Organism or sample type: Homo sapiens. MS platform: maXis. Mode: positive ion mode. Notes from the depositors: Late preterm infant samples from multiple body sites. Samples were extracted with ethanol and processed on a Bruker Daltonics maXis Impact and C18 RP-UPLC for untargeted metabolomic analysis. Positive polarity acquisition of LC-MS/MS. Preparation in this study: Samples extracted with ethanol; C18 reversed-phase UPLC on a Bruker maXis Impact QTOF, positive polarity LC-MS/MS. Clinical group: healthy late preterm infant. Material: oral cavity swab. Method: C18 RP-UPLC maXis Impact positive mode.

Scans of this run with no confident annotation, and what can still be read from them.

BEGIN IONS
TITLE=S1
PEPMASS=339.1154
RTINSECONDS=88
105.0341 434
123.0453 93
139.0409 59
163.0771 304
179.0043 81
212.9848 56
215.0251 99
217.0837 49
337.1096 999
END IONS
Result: Ion formula probably C18H18NaO5+. The selected precursor is its M+2 isotope peak.

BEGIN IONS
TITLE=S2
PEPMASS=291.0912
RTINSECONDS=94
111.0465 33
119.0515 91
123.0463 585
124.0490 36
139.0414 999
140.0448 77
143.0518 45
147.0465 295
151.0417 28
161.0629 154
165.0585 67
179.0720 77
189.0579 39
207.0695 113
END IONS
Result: Ranked ion formulas (unconfirmed): C13H15N4O2S+ 0.31.

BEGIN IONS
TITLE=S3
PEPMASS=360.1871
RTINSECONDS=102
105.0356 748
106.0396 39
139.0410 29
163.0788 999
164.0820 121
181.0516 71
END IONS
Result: Ranked ion formulas (unconfirmed): C17H30NO5S+ 0.08.

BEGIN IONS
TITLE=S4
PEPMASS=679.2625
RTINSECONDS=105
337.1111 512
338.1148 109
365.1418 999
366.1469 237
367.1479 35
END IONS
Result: Ranked ion formulas (unconfirmed): C33H43O15+ 0.32.

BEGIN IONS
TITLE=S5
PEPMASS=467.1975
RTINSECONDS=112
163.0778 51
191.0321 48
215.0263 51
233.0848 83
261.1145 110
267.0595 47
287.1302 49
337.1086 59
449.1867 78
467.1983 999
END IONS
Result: Ion formula probably C20H32N2NaO9+. Another ion of the same compound would help confirm this. Confidence 0.59.
Peak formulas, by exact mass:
  m/z 261.1145 C15H17O4+
  m/z 287.1302 C17H19O4+
  m/z 449.1867 C20H30N2NaO8+
  m/z 467.1983 C20H32N2NaO9+ (precursor)

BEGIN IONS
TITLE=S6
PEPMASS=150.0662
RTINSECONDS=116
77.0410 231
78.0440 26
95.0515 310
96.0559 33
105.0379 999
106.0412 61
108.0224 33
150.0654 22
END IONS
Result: C7H8N3O+; most likely C7H7N3O as [M+H]+. No structure assigned. Some main peaks are unassigned, so the spectrum may be mixed.

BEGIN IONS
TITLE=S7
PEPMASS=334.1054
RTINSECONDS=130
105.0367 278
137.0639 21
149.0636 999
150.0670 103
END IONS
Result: Ion formula probably C14H21ClNO6+. Some main peaks are unassigned, so the spectrum may be mixed.

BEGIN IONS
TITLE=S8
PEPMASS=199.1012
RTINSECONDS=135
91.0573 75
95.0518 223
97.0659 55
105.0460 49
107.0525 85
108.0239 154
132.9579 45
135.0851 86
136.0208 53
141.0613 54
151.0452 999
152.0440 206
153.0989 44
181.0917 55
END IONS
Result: Reads as calcium adduct ion (CaC9H19O2+). Confidence 0.57.

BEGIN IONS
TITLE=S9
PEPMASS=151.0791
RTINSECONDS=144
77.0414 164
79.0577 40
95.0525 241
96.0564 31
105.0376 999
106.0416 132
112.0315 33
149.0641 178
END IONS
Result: Neutral losses: C2H6O to 105.0376. Ranked ion formulas (unconfirmed): C6H15O2S+ 0.46.

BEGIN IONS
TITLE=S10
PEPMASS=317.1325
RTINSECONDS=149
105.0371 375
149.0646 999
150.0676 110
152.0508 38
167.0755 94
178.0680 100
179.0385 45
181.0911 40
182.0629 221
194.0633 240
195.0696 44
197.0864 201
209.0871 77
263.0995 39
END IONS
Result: Ranked ion formulas (unconfirmed): C17H21N2O2S+ 0.43; C9H25N4O4S2+ 0.18.

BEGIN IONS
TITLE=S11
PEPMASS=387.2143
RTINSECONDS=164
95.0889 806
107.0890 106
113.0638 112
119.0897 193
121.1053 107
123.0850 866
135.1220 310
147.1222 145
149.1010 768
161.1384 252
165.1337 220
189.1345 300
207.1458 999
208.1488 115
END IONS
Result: Ion formula probably C16H36O8P+. The call may need more than this one scan. Some main peaks are unassigned, so the spectrum may be mixed.

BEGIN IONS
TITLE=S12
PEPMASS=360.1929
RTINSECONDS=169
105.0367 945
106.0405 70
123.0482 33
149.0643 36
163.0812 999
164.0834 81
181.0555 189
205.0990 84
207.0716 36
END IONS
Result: Ion formula probably C16H30N3O4S+. This scan alone may not settle the call. Confidence 0.71.
Peak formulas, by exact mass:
  m/z 105.0367 C4H9OS+
  m/z 205.0990 C8H17N2O2S+

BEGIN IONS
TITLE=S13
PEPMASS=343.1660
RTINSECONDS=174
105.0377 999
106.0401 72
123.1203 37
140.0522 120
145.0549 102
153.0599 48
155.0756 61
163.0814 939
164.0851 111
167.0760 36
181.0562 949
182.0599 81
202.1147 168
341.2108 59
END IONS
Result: Ion formula probably C19H23N2O4+. This scan alone may not settle the call. Some main peaks are unassigned, so the spectrum may be mixed.

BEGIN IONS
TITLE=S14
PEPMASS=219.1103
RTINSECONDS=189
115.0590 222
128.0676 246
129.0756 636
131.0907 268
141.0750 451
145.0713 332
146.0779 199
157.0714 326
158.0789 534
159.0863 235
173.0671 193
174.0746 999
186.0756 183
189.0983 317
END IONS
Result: Neutral losses: CH2O to 189.0983, C2H6O to 173.0671. Ranked ion formulas (unconfirmed): C7H15N4O4+ 0.44.

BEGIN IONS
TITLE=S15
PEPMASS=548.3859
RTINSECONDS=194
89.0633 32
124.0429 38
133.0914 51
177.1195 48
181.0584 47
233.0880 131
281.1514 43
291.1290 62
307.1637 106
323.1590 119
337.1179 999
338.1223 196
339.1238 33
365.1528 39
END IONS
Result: Ion formula probably C32H55NO4P+. The call may need more than this one scan. Some main peaks are unassigned, so the spectrum may be mixed.

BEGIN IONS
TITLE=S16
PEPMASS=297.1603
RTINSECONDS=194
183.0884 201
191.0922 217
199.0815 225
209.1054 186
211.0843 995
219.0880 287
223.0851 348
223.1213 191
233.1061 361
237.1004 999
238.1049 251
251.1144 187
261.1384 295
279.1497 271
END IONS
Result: Ion formula probably C18H21N2O2+. This scan alone may not settle the call. Confidence 0.74.
Peak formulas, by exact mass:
  m/z 209.1054 C14H13N2+
  m/z 223.0851 C14H11N2O+
  m/z 223.1213 C15H15N2+
  m/z 233.1061 C16H13N2+
  m/z 237.1004 C15H13N2O+
  m/z 261.1384 C18H17N2+
  m/z 279.1497 C18H19N2O+

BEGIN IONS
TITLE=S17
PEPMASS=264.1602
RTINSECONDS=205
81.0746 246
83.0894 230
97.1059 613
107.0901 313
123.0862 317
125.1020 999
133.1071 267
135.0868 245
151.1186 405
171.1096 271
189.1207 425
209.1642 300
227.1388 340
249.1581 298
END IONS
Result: Ion formula probably C15H22NO3+. The call may need more than this one scan. Some main peaks are unassigned, so the spectrum may be mixed.

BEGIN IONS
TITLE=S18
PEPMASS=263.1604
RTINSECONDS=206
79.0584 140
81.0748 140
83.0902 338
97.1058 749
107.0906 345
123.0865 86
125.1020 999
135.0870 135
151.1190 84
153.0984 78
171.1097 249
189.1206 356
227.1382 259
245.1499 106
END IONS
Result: Neutral losses: H2O to 245.1499, 2 H2O to 227.1382.

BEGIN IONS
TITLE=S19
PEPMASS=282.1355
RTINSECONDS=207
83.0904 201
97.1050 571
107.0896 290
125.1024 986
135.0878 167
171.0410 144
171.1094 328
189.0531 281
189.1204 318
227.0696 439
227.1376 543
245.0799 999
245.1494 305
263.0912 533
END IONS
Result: Ion formula probably C13H17N5NaO+. Another ion of the same compound would help confirm this. Some main peaks are unassigned, so the spectrum may be mixed.

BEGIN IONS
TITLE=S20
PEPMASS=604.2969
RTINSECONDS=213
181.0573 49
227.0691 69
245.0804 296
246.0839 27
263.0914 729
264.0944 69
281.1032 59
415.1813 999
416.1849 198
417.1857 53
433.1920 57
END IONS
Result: Ranked ion formulas (unconfirmed): C28H46NO13+ 0.20.

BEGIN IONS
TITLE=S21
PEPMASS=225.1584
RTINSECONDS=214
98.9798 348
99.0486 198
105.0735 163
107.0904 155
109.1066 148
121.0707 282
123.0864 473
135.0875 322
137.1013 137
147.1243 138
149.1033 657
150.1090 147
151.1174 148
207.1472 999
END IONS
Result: Neutral losses: H2O to 207.1472. By mass alone: 147.1243 C5H15N4O+.

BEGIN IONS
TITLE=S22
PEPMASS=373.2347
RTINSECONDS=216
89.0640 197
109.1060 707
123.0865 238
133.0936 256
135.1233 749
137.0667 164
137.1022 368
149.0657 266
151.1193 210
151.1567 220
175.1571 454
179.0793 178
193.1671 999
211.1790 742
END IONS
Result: Neutral losses: C6H10O5 to 211.1790.

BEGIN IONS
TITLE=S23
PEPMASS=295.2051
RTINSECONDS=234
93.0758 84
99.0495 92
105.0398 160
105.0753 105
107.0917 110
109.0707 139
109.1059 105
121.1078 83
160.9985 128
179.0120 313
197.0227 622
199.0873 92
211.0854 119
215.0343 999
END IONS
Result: Unknown.

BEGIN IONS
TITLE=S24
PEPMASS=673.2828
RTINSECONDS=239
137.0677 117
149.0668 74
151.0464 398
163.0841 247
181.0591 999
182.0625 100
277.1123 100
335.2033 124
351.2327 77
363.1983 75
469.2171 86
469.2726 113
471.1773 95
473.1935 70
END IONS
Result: Not annotated.

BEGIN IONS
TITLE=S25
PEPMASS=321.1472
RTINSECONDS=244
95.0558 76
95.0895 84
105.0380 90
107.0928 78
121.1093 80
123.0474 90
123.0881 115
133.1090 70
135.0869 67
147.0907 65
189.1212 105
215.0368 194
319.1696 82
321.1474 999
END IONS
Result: Ion formula probably C16H26KO4+. Another ion of the same compound would help confirm this.

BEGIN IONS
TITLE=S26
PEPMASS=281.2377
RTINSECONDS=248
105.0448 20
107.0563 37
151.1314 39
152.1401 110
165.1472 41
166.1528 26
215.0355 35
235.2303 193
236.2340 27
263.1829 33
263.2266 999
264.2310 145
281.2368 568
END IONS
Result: Neutral losses: H2O to 263.2266, CH2O2 to 235.2303.

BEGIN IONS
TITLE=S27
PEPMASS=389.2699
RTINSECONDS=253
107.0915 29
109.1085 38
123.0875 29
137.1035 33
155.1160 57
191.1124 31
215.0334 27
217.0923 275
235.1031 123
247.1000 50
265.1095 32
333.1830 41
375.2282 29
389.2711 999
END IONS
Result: Ion formula probably C24H37O4+. This scan alone may not settle the call.

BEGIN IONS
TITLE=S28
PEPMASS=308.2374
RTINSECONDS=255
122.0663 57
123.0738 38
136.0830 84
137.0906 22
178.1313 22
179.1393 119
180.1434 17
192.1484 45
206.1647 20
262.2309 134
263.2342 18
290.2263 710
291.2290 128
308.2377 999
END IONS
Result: Neutral losses: H2O to 290.2263, CH2O2 to 262.2309.

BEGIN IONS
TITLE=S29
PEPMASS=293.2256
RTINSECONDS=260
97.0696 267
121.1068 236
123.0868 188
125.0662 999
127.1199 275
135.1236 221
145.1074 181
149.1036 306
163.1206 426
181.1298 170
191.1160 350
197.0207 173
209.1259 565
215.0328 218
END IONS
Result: Unassigned.
